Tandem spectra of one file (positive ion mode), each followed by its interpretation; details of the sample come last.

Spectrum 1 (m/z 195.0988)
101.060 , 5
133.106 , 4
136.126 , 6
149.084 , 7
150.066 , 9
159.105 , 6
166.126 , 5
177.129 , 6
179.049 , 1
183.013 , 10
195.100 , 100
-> Best ion formula, uncertain: C11H15O3+. This scan alone may not settle the call. RT 3.6 min.

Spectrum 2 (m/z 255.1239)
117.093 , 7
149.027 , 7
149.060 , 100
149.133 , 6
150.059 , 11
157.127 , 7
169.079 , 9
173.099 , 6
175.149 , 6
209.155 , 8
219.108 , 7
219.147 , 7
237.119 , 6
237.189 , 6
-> Best ion formula, uncertain: C13H19O5+. This scan alone may not settle the call. Confidence 0.78. RT 3.5 min.
Annotated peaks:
- 149.060: C9H9O2+
- 149.133: C11H17+

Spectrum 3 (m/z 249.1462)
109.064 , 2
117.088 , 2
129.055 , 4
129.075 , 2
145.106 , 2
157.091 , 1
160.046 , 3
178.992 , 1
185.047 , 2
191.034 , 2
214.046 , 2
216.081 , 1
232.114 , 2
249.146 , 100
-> Best ion formula, uncertain: C15H21O3+. This scan alone may not settle the call. RT 3.5 min.

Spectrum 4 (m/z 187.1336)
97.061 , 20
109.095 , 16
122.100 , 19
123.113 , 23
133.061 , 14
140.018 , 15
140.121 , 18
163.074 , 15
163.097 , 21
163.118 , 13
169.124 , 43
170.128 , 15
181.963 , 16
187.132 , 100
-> Best ion formula, uncertain: C10H19O3+. This scan alone may not settle the call. RT 3.6 min.

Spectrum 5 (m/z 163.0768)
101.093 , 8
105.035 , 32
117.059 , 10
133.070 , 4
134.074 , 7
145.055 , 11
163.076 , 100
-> Composition C10H11O2+; not identified further. This scan alone may not settle the call. RT 3.5 min.

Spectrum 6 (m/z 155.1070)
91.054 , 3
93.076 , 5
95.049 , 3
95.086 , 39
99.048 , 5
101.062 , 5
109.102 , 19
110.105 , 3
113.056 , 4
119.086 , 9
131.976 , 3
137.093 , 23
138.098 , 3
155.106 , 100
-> C9H15O2+; most likely C9H14O2 as [M+H]+. No structure assigned. This scan alone may not settle the call. Confidence 0.92. RT 3.5 min.
Possible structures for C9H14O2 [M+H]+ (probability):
- Octahydrocoumarin, trans-(-)-, O=C1CCC2CCCCC2O1, p=0.30
- 5-pent-1-enyloxolan-2-one, CCCC=CC1CCC(=O)O1, p=0.16
- 5-(3-methylbut-1-enyl)oxolan-2-one, CC(C)C=CC1CCC(=O)O1, p=0.04
- 5-(2,2-dimethylcyclopropyl)oxolan-2-one, CC1(C)CC1C1CCC(=O)O1, p=0.03
- not listed, p=0.47
Annotated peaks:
- 91.054: C7H7+
- 95.049: C6H7O+
- 95.086: C7H11+
- 109.102: C8H13+
- 119.086: C9H11+
- 155.106: C9H15O2+ precursor

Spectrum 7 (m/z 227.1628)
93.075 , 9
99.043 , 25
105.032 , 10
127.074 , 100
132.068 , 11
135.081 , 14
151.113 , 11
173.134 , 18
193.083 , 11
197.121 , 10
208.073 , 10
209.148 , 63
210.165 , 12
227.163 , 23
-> Best ion formula, uncertain: C13H23O3+. Confidence 0.58. RT 3.6 min.
Annotated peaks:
- 99.043: C5H7O2+
- 105.032: C7H5O+
- 127.074: C7H11O2+
- 151.113: C10H15O+
- 173.134: C13H17+
- 227.163: C13H23O3+ precursor

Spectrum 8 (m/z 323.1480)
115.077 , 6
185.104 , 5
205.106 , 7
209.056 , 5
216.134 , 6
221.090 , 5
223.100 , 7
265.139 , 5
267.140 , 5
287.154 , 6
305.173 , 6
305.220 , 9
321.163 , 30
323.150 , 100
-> Best ion formula, uncertain: C17H23O6+. The call may need more than this one scan. RT 3.5 min.

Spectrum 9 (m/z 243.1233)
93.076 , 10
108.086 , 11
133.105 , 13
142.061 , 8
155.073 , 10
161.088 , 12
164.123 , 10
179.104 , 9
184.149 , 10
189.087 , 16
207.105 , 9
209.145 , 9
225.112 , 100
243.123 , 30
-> Best ion formula, uncertain: C12H19O5+. This scan alone may not settle the call. Confidence 0.85. RT 3.5 min.
Annotated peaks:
- 225.112: C12H17O4+
- 243.123: C12H19O5+ precursor

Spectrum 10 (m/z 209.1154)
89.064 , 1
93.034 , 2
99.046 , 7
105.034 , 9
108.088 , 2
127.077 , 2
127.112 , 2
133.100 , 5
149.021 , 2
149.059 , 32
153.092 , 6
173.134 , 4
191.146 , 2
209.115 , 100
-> Candidate ion formulas, none certain: C12H17O3+ 0.38. Small ions: 127.077 C7H11O2+, 99.046 C5H7O2+. RT 3.5 min.

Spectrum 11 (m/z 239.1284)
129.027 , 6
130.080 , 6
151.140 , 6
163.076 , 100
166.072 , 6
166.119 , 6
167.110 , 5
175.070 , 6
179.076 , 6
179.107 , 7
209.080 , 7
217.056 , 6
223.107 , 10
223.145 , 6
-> Best ion formula, uncertain: C13H19O4+. Confidence 0.58. RT 3.5 min.
Annotated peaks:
- 163.076: C10H11O2+
- 179.107: C11H15O2+
- 209.080: C11H13O4+

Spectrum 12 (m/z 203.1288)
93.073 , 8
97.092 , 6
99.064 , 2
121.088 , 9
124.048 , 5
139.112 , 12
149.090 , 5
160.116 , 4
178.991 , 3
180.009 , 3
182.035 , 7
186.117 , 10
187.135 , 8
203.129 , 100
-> Best ion formula, uncertain: C10H19O4+. This scan alone may not settle the call. RT 3.5 min.

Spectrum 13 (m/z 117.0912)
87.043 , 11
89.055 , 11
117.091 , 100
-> Composition C6H13O2+; not identified further. This scan alone may not settle the call. RT 3.5 min.

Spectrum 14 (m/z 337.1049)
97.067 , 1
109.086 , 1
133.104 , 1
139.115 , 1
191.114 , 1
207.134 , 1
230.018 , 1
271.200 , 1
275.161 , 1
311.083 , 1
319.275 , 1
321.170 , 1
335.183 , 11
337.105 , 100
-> Best ion formula, uncertain: C18H18NaO5+. This ion alone may not settle the call. RT 3.5 min.

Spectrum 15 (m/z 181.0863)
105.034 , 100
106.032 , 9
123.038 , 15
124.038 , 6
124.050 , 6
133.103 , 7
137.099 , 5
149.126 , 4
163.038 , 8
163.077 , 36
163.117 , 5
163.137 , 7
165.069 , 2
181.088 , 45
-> C10H13O3+; most likely C10H12O3 as [M+H]+. No structure assigned. This scan alone may not settle the call. Confidence 0.92. RT 3.4 min.
Possible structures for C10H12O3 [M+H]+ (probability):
- 3-hydroxypropyl benzoate, O=C(OCCCO)c1ccccc1, p=0.27
- 2-hydroxypropyl benzoate, CC(O)COC(=O)c1ccccc1, p=0.12
- not listed, p=0.61
Annotated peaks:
- 105.034: C7H5O+
- 163.077: C10H11O2+

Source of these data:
Source: Homo sapiens
Acquired on: maXis
This injection: method: reverse phase C18, positive ESI, maXis II; treatment: decomposition of donor body outdoors; material: skin swab; clinical group: deceased; extract: 80% methanol
Project: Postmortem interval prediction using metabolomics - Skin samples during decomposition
